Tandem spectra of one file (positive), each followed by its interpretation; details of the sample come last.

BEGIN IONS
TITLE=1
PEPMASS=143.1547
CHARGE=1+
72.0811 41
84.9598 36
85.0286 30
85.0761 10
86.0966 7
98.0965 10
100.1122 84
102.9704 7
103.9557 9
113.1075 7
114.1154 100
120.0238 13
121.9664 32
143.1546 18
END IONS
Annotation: C8H19N2+; most likely C8H18N2 as [M+H]+. No structure assigned. Estimated probability 0.81. Eluted at 4.2 min.
Annotated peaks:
143.1546: C8H19N2+ (precursor)
113.1075: C6H13N2+ (loss of C2H6)
100.1122: C6H14N+ (loss of C2H5N)
98.0965: C6H12N+ (loss of C2H7N)
86.0966: C5H12N+ (loss of C3H7N)
85.0761: C4H9N2+ (loss of C4H10)
72.0811: C4H10N+ (loss of C4H9N)

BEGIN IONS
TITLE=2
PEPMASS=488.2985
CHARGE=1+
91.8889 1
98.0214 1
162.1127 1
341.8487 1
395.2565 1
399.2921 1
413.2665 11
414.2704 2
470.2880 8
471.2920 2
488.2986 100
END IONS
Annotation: Likely glycocholic acid, CC(CCC(=O)NCC(=O)O)C1CCC2C3C(O)CC4CC(O)CCC4(C)C3CC(O)C12C or a close isomer (C26H43NO6, [M+Na]+). Likely class: Steroids and steroid derivatives. Estimated probability 0.80. Eluted at 3.9 min.
Structure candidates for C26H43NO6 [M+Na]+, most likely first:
glycocholic acid, CC(CCC(=O)NCC(=O)O)C1CCC2C3C(O)CC4CC(O)CCC4(C)C3CC(O)C12C 38%
CC(CCC(=O)NCC(=O)O)C1CCC2C3CC(O)C4CC(O)CCC4(C)C3CC(O)C12C 11%
CC(CCC(=O)NCC(=O)O)C1CCC2C3(O)CCC4CC(O)CCC4(C)C3CC(O)C12C 5%
something else 46%
Annotated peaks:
488.2986: C26H43NNaO6+ (precursor)
470.2880: C26H41NNaO5+ (loss of H2O)
413.2665: C24H38NaO4+ (loss of C2H5NO2)
395.2565: C24H36NaO3+ (loss of C2H7NO3)
162.1127: C7H16NO3+
98.0214: C2H5NNaO2+

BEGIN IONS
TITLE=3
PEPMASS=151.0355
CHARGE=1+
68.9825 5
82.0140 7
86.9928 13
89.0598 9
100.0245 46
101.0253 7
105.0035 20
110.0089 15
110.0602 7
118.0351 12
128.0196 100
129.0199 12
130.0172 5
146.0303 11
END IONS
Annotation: Reads as magnesium adduct ion (MgC5H7N2O2+). Estimated probability 0.79. Eluted at 4.4 min.

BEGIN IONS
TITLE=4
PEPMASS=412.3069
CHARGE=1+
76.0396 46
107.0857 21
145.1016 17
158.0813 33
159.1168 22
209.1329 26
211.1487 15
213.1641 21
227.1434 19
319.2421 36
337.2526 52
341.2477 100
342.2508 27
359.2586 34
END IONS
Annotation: Ion formula probably C23H42NO5+. Likely class: Steroids and steroid derivatives. Estimated probability 0.80. Eluted at 4.0 min.
Annotated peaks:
359.2586: C23H35O3+ (loss of 2 H2O + NH3)
341.2477: C23H33O2+ (loss of H9NO3)
213.1641: C16H21+ (loss of C7H21NO5)
211.1487: C16H19+
209.1329: C16H17+
159.1168: C12H15+
158.0813: C7H12NO3+
145.1016: C11H13+
107.0857: C8H11+

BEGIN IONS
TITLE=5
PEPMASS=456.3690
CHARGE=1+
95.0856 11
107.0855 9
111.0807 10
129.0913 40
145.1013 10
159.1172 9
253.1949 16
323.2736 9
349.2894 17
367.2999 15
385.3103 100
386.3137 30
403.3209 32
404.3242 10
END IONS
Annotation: Tentatively CC(O)C(O)CCC(C)C1CCC2C3C(O)CC4CC(O)CCC4(C)C3CC(O)C12C or a related isomer (C26H46O5, [M+NH4]+). Likely class: Steroids and steroid derivatives. Estimated probability 0.52. Eluted at 4.2 min.
Structure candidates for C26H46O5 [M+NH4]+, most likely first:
CC(O)C(O)CCC(C)C1CCC2C3C(O)CC4CC(O)CCC4(C)C3CC(O)C12C 22%
CC(CCC(O)CCO)C1CCC2C3C(O)CC4CC(O)CCC4(C)C3CC(O)C12C 13%
something else 65%
Annotated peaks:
403.3209: C26H43O3+ (loss of 2 H2O + NH3)
385.3103: C26H41O2+ (loss of H9NO3)
367.2999: C26H39O+ (loss of H11NO4)
323.2736: C24H35+ (loss of C2H15NO5)
159.1172: C12H15+
145.1013: C11H13+
129.0913: C7H13O2+
111.0807: C7H11O+
107.0855: C8H11+
95.0856: C7H11+

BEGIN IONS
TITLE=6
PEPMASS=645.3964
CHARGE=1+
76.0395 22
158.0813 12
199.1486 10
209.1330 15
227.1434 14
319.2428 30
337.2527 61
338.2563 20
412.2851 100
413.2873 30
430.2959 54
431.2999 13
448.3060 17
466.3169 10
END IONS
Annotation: C32H57N2O11+; most likely C32H53NO11 as [M+NH4]+. No structure assigned. Eluted at 3.6 min.

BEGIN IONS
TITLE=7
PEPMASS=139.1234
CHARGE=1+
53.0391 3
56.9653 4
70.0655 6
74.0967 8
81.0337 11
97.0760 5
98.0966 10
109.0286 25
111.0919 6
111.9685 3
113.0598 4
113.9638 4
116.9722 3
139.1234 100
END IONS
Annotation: Ion formula probably C8H15N2+. The call may need more than this one scan. Eluted at 4.2 min.

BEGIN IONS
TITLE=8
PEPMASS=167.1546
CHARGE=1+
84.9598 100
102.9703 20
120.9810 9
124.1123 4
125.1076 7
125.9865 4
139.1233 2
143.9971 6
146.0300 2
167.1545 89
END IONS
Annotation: Ion formula probably C10H19N2+. The call may need more than this one scan. Much of the strong signal is not assigned to this ion. Eluted at 4.3 min.

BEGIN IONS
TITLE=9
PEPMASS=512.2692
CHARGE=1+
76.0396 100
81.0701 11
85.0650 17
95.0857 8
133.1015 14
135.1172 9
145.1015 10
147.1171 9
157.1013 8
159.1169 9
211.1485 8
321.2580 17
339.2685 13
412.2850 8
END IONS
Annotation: C26H42NO7S+; most likely C26H41NO7S as [M+H]+. No structure assigned. Likely class: Steroids and steroid derivatives. Estimated probability 0.72. Eluted at 4.0 min.
Structure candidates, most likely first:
CC(CCC(=O)NCC(=O)O)C1CCC2C3CC=C4CC(OS(=O)(=O)O)CCC4(C)C3CCC12C as [M+H]+ 27%
CC(CCC(=O)NCC(=O)O)C1CCC2C3C(O)CC4CC(OS(=O)(=O)O)CCC4(C)C3CCC12C as [M+H-H2O]+ 5%
something else 68%
Annotated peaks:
412.2850: C26H38NO3+ (loss of H4O4S)
339.2685: C24H35O+ (loss of C2H7NO6S)
321.2580: C24H33+ (loss of C2H9NO7S)
211.1485: C16H19+
159.1169: C12H15+
157.1013: C12H13+
147.1171: C11H15+
145.1015: C11H13+
135.1172: C10H15+
133.1015: C10H13+
95.0857: C7H11+
85.0650: C5H9O+
81.0701: C6H9+
76.0396: C2H6NO2+

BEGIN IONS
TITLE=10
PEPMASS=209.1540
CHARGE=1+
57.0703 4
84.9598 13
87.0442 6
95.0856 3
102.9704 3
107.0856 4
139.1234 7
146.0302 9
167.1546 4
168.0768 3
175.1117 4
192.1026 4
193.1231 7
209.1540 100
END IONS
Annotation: Ion formula probably C13H21O2+. A better scan would help confirm this. Eluted at 4.5 min.

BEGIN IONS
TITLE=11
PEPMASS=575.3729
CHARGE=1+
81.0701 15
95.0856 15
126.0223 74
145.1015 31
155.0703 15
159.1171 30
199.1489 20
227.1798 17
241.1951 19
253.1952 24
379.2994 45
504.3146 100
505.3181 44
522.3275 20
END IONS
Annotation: Tentatively CC(CCCC(C)C1CCC2C3C(O)CC4CC(O)CCC4(C)C3CC(O)C12C)C(=O)NCCS(=O)(=O)O or a related isomer (C29H51NO7S, [M+NH4]+). Estimated probability 0.52. Eluted at 4.1 min.
Structure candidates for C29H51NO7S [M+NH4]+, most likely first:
CC(CCCC(C)C1CCC2C3C(O)CC4CC(O)CCC4(C)C3CC(O)C12C)C(=O)NCCS(=O)(=O)O 25%
something else 75%
Annotated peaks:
522.3275: C29H48NO5S+ (loss of 2 H2O + NH3)
504.3146: C29H46NO4S+ (loss of H9NO3)
253.1952: C19H25+
241.1951: C18H25+
227.1798: C17H23+
199.1489: C15H19+
159.1171: C12H15+
155.0703: C8H11O3+
145.1015: C11H13+
126.0223: C2H8NO3S+
95.0856: C7H11+
81.0701: C6H9+

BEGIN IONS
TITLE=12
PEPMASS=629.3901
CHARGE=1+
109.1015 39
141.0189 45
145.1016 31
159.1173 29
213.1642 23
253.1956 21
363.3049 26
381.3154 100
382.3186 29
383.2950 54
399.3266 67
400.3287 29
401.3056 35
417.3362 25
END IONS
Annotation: C33H57O11+; most likely C33H56O11 as [M+H]+. No structure assigned. Likely class: Steroids and steroid derivatives. Estimated probability 0.94. Eluted at 4.0 min.
Annotated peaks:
417.3362: C27H45O3+
401.3056: C26H41O3+
399.3266: C27H43O2+
253.1956: C19H25+
213.1642: C16H21+
159.1173: C12H15+
145.1016: C11H13+
141.0189: C6H5O4+
109.1015: C8H13+

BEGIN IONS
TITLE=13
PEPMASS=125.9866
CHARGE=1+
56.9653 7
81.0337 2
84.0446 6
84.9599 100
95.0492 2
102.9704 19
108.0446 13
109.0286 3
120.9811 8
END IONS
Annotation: Reads as calcium adduct ion (CaC3H4NO2+). Estimated probability 0.65. Eluted at 4.0 min.

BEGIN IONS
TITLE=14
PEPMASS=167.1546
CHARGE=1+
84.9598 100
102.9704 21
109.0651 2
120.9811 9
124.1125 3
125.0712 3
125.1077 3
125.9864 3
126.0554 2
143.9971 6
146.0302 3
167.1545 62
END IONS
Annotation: Ion formula probably C10H19N2+. The call may need more than this one scan. Much of the strong signal is not assigned to this ion. Eluted at 3.6 min.

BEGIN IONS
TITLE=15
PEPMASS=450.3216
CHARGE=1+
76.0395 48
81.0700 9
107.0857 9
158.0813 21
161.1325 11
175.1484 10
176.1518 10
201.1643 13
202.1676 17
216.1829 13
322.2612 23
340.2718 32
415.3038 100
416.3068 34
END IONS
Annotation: Composition C26H44NO5+; not identified further. Much of the strong signal is not assigned to this ion. Eluted at 4.4 min.

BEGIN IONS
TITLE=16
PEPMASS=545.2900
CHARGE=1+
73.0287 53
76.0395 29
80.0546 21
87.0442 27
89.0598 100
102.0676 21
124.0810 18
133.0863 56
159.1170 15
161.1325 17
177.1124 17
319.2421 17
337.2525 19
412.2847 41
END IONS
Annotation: Ion formula probably C30H37N6O4+. A better scan would help confirm this. Estimated probability 0.67. Eluted at 3.7 min.
Annotated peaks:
337.2525: C24H33O+
319.2421: C24H31+
161.1325: C12H17+
159.1170: C12H15+
87.0442: C4H7O2+
76.0395: C2H6NO2+
73.0287: C3H5O2+

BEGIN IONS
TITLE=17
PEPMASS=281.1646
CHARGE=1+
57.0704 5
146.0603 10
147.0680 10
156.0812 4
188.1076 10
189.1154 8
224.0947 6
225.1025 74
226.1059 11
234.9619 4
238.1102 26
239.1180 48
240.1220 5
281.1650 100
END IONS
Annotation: Ion formula probably C18H21N2O+. Estimated probability 0.73. Eluted at 4.4 min.
Annotated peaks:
281.1650: C18H21N2O+ (precursor)
239.1180: C15H15N2O+ (loss of C3H6)
238.1102: C15H14N2O+•
225.1025: C14H13N2O+ (loss of C4H8)
189.1154: C12H15NO+•
188.1076: C12H14NO+ (loss of C6H7N)
156.0812: C11H10N+ (loss of C7H11NO)
147.0680: C9H9NO+•
146.0603: C9H8NO+ (loss of C9H13N)
57.0704: C4H9+

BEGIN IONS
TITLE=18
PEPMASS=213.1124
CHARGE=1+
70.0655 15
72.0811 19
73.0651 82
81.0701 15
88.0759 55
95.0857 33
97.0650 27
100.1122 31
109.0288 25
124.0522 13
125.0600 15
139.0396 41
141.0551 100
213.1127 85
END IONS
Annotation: Losses from the precursor: C5H8O4 to 81.0701. By mass alone: 141.0551 C7H9O3+, 139.0396 C7H7O3+, 125.0600 C7H9O2+, 109.0288 C6H5O2+, 97.0650 C6H9O+, 95.0857 C7H11+, 88.0759 C4H10NO+, 81.0701 C6H9+, 73.0651 C4H9O+, 72.0811 C4H10N+, 70.0655 C4H8N+. No confident formula. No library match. Eluted at 4.0 min.

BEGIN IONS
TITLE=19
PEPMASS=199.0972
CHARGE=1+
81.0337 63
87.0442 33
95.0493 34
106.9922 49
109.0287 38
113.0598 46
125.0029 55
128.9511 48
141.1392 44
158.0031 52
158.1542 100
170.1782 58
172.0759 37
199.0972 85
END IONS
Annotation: Ion formula probably C10H15O4+. A better scan would help confirm this. Eluted at 4.1 min.

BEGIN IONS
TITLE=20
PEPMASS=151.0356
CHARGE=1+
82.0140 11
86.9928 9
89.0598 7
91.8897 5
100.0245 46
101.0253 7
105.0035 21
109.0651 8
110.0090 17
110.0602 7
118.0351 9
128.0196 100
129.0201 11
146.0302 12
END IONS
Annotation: Reads as magnesium adduct ion (MgC5H7N2O2+). Estimated probability 0.79. Eluted at 4.0 min.

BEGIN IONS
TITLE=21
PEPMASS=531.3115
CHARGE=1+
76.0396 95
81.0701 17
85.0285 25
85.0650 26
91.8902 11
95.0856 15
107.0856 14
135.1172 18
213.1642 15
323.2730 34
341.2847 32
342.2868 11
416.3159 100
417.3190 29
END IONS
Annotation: By mass alone: 135.1172 C10H15+, 107.0856 C8H11+, 95.0856 C7H11+, 85.0650 C5H9O+, 85.0285 C4H5O2+, 81.0701 C6H9+, 76.0396 C2H6NO2+. No confident formula. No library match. Eluted at 4.2 min.

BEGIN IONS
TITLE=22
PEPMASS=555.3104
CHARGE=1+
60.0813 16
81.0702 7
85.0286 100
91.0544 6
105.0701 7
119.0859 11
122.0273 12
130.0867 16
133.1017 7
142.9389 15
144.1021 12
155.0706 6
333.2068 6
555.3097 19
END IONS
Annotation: Tentative formulas, best first: C28H47N2O7S+ (score 0.56, explains 94%). Assuming C28H47N2O7S+: main product ions: 333.2068 C20H29O4+, 155.0706 C8H11O3+, 144.1021 C7H14NO2+, 133.1017 C10H13+, 130.0867 C6H12NO2+, 122.0273 C3H8NO2S+, 119.0859 C9H11+, 105.0701 C8H9+, 91.0544 C7H7+, 85.0286 C4H5O2+, 81.0702 C6H9+, 60.0813 C3H10N+. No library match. Eluted at 4.2 min.

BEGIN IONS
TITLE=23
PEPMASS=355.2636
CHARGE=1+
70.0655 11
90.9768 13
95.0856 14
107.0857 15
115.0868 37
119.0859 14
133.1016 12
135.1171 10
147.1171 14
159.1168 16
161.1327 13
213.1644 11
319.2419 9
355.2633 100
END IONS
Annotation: Losses from the precursor: 2 H2O to 319.2419. By mass alone: 161.1327 C12H17+, 159.1168 C12H15+, 147.1171 C11H15+, 135.1171 C10H15+, 133.1016 C10H13+, 119.0859 C9H11+, 115.0868 C5H11N2O+, 107.0857 C8H11+, 95.0856 C7H11+, 70.0655 C4H8N+. No confident formula. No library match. Eluted at 4.3 min.

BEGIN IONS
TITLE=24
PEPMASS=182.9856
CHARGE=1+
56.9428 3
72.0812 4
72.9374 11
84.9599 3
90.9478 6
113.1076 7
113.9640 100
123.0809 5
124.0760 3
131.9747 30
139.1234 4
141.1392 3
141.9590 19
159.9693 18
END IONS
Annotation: Likely inorganic or metal-containing ion. Estimated probability 0.80. Eluted at 4.0 min.

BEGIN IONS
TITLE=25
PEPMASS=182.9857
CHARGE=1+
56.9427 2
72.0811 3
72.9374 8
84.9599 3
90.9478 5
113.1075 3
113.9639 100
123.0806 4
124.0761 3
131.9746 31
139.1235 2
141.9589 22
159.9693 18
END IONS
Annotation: Likely inorganic or metal-containing ion. Estimated probability 0.80. Eluted at 3.6 min.

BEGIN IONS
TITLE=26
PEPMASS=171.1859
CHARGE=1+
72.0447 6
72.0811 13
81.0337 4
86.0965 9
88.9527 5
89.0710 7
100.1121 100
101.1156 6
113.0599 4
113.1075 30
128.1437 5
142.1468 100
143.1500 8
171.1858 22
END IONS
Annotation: C10H23N2+; most likely C10H22N2 as [M+H]+. No structure assigned. Estimated probability 0.87. Eluted at 4.1 min.
Structure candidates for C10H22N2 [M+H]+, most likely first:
N,N,N',N'-tetraethylethene-1,2-diamine, CCN(C=CN(CC)CC)CC 17%
something else 83%
Annotated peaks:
171.1858: C10H23N2+ (precursor)
128.1437: C8H18N+ (loss of C2H5N)
113.1075: C6H13N2+ (loss of C4H10)
100.1121: C6H14N+ (loss of C4H9N)
86.0965: C5H12N+ (loss of C5H11N)
72.0811: C4H10N+ (loss of C6H13N)

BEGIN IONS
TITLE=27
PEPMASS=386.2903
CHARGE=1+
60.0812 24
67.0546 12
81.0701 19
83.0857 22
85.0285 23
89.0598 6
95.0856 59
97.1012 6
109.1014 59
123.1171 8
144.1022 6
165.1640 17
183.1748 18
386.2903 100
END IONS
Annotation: C21H40NO5+; most likely C21H39NO5 as [M+H]+. No structure assigned. Estimated probability 0.82. Eluted at 4.3 min.
Annotated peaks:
386.2903: C21H40NO5+ (precursor)
183.1748: C12H23O+
165.1640: C12H21+
144.1022: C7H14NO2+
123.1171: C9H15+
109.1014: C8H13+
97.1012: C7H13+
95.0856: C7H11+
85.0285: C4H5O2+
83.0857: C6H11+
81.0701: C6H9+
67.0546: C5H7+
60.0812: C3H10N+

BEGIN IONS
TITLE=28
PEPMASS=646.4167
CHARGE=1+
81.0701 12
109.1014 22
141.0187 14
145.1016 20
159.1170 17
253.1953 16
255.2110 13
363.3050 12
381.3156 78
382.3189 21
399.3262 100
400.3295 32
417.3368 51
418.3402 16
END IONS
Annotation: C33H60NO11+; most likely C33H56O11 as [M+NH4]+. No structure assigned. Eluted at 4.0 min.

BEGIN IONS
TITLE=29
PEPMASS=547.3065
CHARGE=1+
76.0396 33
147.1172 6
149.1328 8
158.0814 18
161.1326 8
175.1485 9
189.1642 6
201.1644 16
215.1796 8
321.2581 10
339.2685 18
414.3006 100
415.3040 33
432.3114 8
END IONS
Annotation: Composition C26H47N2O8S+; not identified further. Eluted at 3.9 min.

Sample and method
Organism or sample type: Homo sapiens
MS platform: Q Exactive
Preparation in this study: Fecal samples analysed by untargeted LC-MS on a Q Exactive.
Material: feces
Clinical group: inflammatory bowel disease
Study: IBD Stool Samples Metabolomics
Accession: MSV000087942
